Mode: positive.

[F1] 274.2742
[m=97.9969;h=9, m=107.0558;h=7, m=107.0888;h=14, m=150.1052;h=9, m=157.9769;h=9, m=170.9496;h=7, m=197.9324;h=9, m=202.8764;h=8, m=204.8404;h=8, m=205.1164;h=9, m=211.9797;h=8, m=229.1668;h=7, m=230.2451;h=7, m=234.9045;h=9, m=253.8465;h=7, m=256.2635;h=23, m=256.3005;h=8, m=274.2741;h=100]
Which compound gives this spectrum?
Best ion formula, uncertain: C16H36NO2+. Eluted at 5.9 min.

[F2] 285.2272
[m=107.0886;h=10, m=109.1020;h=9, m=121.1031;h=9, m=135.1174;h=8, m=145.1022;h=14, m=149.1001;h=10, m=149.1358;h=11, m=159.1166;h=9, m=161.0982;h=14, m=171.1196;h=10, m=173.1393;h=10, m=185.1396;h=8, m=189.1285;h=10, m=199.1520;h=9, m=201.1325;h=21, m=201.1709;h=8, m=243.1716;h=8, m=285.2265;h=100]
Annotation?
Low-mass fragments fit 109.1020 C8H13+. Formula: undetermined. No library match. Eluted at 6.7 min.

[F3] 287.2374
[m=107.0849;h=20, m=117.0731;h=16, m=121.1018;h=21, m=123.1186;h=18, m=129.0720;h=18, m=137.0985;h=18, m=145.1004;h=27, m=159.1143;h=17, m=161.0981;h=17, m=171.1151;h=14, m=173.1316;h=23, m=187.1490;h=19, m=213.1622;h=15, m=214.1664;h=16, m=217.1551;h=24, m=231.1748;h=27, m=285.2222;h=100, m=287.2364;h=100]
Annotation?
Best ion formula, uncertain: C20H31O+. Eluted at 6.7 min.

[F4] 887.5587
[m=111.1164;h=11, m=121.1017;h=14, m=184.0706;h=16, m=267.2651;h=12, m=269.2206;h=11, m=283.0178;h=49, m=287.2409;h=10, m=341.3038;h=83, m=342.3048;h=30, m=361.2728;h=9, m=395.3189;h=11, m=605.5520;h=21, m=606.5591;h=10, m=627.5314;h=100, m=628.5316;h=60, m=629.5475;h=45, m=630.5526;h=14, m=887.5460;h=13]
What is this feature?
Ion C47H84O13P+, likely [M+H]+ of C47H83O13P; structure open. Class: Glycerophospholipids. A better scan would help confirm this. (p = 0.84). Eluted at 6.8 min.
Assigned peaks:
111.1164: C8H15+
121.1017: C9H13+
341.3038: C21H41O3+
361.2728: C23H37O3+
605.5520: C39H73O4+
627.5314: C41H71O4+
629.5475: C41H73O4+

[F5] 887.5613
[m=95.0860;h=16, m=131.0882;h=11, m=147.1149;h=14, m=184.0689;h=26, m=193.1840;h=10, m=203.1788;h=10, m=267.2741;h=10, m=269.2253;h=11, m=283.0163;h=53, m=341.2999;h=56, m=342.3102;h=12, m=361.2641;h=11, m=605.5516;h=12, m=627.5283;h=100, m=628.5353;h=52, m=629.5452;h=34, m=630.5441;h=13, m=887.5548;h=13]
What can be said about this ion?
Low-mass fragments fit 95.0860 C7H11+. Formula: undetermined. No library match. Eluted at 7.0 min.

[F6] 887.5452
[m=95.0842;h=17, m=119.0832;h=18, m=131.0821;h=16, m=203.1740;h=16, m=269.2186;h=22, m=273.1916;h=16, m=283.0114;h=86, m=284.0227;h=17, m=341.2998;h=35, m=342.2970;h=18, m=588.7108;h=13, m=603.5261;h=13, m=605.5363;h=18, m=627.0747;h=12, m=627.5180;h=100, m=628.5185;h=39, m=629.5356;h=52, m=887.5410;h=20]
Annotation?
Formula: undetermined. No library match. Eluted at 7.6 min.

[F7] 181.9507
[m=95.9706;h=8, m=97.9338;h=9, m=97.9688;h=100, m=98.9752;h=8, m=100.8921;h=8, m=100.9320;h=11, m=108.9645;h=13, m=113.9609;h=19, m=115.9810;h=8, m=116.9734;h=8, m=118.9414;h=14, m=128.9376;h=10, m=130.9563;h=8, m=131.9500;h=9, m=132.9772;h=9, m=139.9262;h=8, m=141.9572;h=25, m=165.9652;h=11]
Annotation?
Likely inorganic or metal-containing ion. A better scan would help confirm this. (p = 0.76). Eluted at 8.4 min.

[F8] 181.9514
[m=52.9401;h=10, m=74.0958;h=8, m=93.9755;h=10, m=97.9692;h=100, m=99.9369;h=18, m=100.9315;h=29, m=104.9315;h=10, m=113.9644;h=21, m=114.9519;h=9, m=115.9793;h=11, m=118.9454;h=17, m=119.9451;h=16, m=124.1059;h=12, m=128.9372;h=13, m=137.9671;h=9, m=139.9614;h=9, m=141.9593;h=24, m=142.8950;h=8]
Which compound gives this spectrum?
Likely inorganic or metal-containing ion. A better scan would help confirm this. (p = 0.76). Eluted at 8.4 min.

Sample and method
Mass spectrometer: maXis
Run details: method: aqueous extract, maXis; run type: blank
Data set: Human dataset
